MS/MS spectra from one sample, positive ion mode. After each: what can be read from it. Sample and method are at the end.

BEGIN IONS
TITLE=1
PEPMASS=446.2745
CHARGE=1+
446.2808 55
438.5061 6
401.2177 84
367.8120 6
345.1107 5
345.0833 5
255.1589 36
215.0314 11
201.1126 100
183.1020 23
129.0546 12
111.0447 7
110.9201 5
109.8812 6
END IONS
Neutral losses: C2H7N to 401.2177. Ranked ion formulas (unconfirmed): C22H40NO8+ 0.81. Assuming C22H40NO8+: fragments: 401.2177 C20H33O8+, 255.1589 C14H23O4+, 201.1126 C10H17O4+, 183.1020 C10H15O3+, 129.0546 C6H9O3+, 111.0447 C6H7O2+. Observed at 8.1 min.

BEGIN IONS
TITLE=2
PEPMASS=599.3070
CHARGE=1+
581.2676 3
431.2248 14 C19H33N3O8+•
311.1310 100 C22H17NO+•
END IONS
Ion formula probably C31H43N4O8+. This ion alone may not settle the call. Observed at 7.7 min.

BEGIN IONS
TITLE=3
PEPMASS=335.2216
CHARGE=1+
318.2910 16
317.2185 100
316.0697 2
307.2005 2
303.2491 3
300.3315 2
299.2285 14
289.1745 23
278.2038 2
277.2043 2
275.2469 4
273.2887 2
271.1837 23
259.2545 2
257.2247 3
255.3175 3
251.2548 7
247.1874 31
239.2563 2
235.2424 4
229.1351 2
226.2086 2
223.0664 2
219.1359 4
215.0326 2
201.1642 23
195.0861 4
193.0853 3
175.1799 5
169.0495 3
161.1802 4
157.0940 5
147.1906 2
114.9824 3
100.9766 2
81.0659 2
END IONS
Ion formula probably C20H31O4+. Some main peaks are unassigned, so the spectrum may be mixed. Observed at 7.0 min.

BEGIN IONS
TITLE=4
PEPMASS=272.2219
272.2230 18 precursor
183.1743 23 C12H23O+ (C3H7NO2 lost)
165.1640 4 C12H21+
123.1170 5 C9H15+
109.1011 20 C8H13+
97.1012 3
95.0853 20 C7H11+
90.0546 100 C3H8NO2+
END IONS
[M+H]+ of C15H29NO3; probably 2-(dodecanoylamino)propanoic acid, CCCCCCCCCCCC(=O)NC(C)C(=O)O or a near isomer. Class: Carboxylic acids and derivatives. Observed at 7.6 min.
Chance of each structure for C15H29NO3 [M+H]+: 0.20 2-(dodecanoylamino)propanoic acid, CCCCCCCCCCCC(=O)NC(C)C(=O)O; 0.17 N-Dodecanoyl-N-methylglycine, CCCCCCCCCCCC(=O)N(C)CC(=O)O; 0.63 other

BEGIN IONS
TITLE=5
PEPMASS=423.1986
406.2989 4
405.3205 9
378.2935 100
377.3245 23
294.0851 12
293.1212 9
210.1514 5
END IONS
Composition C20H32NaO8+; not identified further. This ion alone may not settle the call. Some main peaks are unassigned, so the spectrum may be mixed. Observed at 8.4 min.

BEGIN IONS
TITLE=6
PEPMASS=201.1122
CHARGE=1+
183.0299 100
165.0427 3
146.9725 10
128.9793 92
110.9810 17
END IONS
Composition C10H17O4+; not identified further. This scan alone may not settle the call. Some main peaks are unassigned, so the spectrum may be mixed. Observed at 7.2 min.

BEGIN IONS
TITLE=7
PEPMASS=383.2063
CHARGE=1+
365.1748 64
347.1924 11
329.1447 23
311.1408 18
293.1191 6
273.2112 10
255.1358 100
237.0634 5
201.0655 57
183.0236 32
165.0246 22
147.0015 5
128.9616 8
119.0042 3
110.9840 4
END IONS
Ion formula probably C20H31O7+. This scan alone may not settle the call. Some main peaks are unassigned, so the spectrum may be mixed. Observed at 7.2 min.

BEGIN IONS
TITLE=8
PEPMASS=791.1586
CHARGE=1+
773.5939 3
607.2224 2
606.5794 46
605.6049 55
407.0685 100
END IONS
Ion formula probably C40H32NaO16+. Some main peaks are unassigned, so the spectrum may be mixed. Observed at 8.2 min.

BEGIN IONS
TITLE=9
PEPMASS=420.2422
403.2234 12
291.0899 100 C12H19O6S+
203.1178 3
202.1154 4
201.1123 4 C10H17O4+
197.0479 16 C6H13O5S+
165.0913 7 C10H13O2+
153.0217 42 C4H9O4S+
121.0648 23 C8H9O+
108.9952 3
END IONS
Tentatively entsufon, CC(C)(C)CC(C)(C)c1ccc(OCCOCCOCCS(=O)(=O)O)cc1 or a related isomer (C20H34O6S, [M+NH4]+). Class: Benzene and substituted derivatives. Observed at 8.0 min.
Chance of each structure for C20H34O6S [M+NH4]+: 0.48 entsufon, CC(C)(C)CC(C)(C)c1ccc(OCCOCCOCCS(=O)(=O)O)cc1; 0.52 other

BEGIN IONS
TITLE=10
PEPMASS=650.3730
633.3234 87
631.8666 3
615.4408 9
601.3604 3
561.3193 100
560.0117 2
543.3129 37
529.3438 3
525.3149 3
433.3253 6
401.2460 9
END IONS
Composition C31H56NO13+; not identified further. This scan alone may not settle the call. Observed at 7.4 min.

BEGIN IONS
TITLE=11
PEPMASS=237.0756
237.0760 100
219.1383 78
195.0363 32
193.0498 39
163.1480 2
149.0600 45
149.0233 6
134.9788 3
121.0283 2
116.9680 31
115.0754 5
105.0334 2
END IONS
Ion formula probably C12H13O5+. This spectrum alone may not be enough to confirm it. Observed at 6.6 min.

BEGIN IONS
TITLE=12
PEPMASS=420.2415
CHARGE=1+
291.0901 100 C12H19O6S+
197.0481 28 C6H13O5S+
165.0913 14 C10H13O2+
153.0218 84 C4H9O4S+
121.0648 56 C8H9O+
108.9954 10 C2H5O3S+
END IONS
Tentatively entsufon, CC(C)(C)CC(C)(C)c1ccc(OCCOCCOCCS(=O)(=O)O)cc1 or a related isomer (C20H34O6S, [M+NH4]+). Class: Benzene and substituted derivatives. Observed at 6.7 min.
Chance of each structure for C20H34O6S [M+NH4]+: 0.49 entsufon, CC(C)(C)CC(C)(C)c1ccc(OCCOCCOCCS(=O)(=O)O)cc1; 0.51 other

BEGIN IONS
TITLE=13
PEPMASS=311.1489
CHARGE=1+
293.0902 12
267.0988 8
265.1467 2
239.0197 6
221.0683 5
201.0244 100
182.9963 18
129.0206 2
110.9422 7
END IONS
Ion formula probably C16H23O6+. This scan alone may not settle the call. Some main peaks are unassigned, so the spectrum may be mixed. Observed at 7.2 min.

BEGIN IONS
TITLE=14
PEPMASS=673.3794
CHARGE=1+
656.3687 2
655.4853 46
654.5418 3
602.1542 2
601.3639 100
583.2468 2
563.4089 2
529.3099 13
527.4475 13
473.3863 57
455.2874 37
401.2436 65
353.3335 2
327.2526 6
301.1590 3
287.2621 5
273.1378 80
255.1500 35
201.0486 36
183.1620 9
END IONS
Ion formula probably C34H57O13+. This scan alone may not settle the call. Some main peaks are unassigned, so the spectrum may be mixed. Observed at 8.0 min.

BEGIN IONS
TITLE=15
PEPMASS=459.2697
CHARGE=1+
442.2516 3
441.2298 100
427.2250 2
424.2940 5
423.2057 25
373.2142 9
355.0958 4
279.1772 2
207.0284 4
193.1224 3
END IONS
Ion formula probably C22H39N2O8+. This ion alone may not settle the call. Some main peaks are unassigned, so the spectrum may be mixed. Observed at 8.1 min.

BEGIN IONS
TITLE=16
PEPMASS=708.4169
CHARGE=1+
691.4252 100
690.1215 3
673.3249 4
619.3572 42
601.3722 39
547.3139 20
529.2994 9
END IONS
Composition C34H62NO14+; not identified further. This scan alone may not settle the call. Observed at 6.5 min.

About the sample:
Source: Homo sapiens
Acquired on: LTQ Orbitrap Velos
Study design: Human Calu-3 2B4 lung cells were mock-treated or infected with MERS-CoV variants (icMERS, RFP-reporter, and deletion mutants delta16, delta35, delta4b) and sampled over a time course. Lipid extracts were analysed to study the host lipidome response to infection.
Method: lipidomics, positive mode
Time: 12 hours
Treatment: icMERS-CoV infection
Material: Calu-3 2B4 cells
Project: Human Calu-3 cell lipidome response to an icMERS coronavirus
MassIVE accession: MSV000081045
